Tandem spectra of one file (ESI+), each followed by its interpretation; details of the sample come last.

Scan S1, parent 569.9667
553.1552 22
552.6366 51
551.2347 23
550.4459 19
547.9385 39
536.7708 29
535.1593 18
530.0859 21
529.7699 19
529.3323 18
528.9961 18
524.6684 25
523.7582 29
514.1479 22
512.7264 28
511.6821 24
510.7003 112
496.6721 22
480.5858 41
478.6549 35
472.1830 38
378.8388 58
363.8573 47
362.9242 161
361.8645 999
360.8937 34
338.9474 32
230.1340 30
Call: Reads as inorganic or metal-containing ion. Observed at 1098 s.

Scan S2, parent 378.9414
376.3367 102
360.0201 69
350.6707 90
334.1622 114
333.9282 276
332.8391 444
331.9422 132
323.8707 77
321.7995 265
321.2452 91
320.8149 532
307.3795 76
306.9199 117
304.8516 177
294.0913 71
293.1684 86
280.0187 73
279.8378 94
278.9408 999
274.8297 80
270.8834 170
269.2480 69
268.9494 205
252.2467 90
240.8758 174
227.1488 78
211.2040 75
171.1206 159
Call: Reads as inorganic or metal-containing ion. Observed at 1107 s.

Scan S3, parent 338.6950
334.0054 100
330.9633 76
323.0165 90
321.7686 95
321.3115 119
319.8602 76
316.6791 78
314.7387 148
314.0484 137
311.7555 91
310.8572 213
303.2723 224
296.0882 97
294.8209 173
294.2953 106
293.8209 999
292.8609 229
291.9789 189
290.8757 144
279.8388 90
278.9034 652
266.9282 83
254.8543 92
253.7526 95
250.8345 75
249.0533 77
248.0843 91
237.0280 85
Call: Reads as inorganic or metal-containing ion. Observed at 1124 s.

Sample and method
Organism or sample type: Fungi
Instrument: amaZon X
Preparation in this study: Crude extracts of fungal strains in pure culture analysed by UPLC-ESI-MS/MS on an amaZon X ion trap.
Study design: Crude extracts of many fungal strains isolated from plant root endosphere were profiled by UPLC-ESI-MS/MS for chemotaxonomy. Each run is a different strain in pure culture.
Material: crude extract of pure fungal culture
Setting: root endosphere isolate
Method: UPLC-ESI-MS/MS, amaZon X
Study: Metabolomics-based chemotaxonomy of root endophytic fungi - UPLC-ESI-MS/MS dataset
Keywords: Endophytes, Fungi
MassIVE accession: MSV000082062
